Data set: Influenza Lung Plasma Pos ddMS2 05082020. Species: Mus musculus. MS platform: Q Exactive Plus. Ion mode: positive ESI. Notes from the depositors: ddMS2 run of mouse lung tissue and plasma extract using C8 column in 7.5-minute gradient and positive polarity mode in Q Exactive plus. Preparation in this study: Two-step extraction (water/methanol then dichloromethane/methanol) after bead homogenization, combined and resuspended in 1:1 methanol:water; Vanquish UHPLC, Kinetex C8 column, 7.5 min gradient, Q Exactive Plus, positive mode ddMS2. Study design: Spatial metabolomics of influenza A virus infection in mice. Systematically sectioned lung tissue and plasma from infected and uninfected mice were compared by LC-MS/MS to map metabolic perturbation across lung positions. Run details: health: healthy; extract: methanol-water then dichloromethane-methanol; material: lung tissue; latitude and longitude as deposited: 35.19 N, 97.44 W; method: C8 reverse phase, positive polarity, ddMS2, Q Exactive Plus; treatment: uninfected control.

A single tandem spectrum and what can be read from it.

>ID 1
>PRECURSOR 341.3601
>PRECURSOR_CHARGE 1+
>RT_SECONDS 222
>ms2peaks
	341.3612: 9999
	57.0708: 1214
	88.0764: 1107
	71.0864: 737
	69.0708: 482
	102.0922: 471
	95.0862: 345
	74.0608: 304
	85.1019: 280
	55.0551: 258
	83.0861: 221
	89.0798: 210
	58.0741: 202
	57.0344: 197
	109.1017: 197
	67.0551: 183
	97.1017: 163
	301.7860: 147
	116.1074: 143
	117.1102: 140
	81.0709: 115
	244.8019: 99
A weak lead: FA 22:0 amide, C22H45NO, [M+H]+. The selected precursor is its M+1 isotope peak. Confidence 0.51.
